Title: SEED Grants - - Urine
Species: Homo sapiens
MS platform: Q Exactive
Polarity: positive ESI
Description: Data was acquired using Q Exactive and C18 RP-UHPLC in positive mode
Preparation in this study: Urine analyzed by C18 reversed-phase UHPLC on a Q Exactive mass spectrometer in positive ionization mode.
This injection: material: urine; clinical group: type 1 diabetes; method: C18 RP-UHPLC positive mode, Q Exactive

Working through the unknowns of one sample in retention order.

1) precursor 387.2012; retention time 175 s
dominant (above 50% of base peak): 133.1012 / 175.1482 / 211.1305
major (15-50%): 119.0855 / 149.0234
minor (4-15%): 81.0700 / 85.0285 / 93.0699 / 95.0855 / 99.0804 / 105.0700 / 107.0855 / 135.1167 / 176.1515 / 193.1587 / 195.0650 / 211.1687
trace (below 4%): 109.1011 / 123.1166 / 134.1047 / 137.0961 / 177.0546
Likely formula C19H30O8 ([M+H]+, ion C19H31O8+).

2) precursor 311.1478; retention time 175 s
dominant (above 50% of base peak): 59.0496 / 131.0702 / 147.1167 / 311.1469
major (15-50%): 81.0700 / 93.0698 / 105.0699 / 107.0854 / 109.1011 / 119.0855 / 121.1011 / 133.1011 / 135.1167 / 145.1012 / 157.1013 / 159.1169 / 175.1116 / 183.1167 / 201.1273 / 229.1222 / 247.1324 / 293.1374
Mass differences fit H2O to 293.1374, CH2O2 + H2O to 247.1324, C6H8O6 to 135.1167. Ion formula probably C16H23O6+. This scan alone may not settle the call.

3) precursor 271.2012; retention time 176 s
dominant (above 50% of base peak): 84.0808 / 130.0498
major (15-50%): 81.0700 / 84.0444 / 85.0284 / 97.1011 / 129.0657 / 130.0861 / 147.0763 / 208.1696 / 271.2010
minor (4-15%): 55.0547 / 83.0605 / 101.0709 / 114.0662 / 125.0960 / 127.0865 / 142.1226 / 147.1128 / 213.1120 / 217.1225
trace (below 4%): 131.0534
Ion formula probably C14H27N2O3+.

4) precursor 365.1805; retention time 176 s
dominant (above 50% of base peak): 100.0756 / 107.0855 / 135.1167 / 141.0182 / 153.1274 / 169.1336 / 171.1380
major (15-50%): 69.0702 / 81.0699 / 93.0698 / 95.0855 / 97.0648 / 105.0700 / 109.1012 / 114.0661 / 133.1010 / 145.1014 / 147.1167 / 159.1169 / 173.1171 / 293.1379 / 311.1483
Mass differences fit 3 H2O to 311.1483. Likely formula C16H28O9 ([M+H]+, ion C16H29O9+).

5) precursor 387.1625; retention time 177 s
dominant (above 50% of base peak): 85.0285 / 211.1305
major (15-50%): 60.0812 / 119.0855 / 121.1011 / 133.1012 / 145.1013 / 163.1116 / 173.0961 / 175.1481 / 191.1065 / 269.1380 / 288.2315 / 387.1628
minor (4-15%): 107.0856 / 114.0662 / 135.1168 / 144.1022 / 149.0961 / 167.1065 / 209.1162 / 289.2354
Mass differences fit C6H8O6 to 211.1305. Ion formula probably C16H28NaO9+.

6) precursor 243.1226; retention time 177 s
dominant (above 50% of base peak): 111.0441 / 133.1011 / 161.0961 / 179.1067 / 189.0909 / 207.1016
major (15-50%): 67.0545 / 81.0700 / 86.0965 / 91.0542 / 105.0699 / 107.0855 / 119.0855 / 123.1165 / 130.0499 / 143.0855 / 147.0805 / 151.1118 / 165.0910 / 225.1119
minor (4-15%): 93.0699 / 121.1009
Mass differences fit H2O to 225.1119, 2 H2O to 207.1016, 3 H2O to 189.0909, CH2O2 + H2O to 179.1067. Small ions: 151.1118 C10H15O+, 133.1011 C10H13+, 119.0855 C9H11+, 111.0441 C6H7O2+, 105.0699 C8H9+, 91.0542 C7H7+, 86.0965 C5H12N+, 81.0700 C6H9+. Formula: undetermined. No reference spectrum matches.

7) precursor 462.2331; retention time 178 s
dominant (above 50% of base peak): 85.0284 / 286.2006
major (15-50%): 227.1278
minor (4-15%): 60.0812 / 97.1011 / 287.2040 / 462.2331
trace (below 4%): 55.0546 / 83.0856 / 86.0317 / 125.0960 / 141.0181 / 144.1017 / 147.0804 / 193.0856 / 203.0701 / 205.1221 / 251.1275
Mass differences fit C6H8O6 to 286.2006. Likely formula C21H35NO10 ([M+H]+, ion C21H36NO10+). Likely class: Fatty Acyls.

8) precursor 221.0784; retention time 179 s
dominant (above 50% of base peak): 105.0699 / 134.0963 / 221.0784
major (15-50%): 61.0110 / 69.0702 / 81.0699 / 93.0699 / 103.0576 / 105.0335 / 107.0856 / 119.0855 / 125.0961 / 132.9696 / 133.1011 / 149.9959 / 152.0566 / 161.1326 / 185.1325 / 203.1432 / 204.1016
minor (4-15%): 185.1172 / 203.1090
Composition C10H14NaO4+; not identified further. Another ion of the same compound would help confirm this. Much of the strong signal is not assigned to this ion.
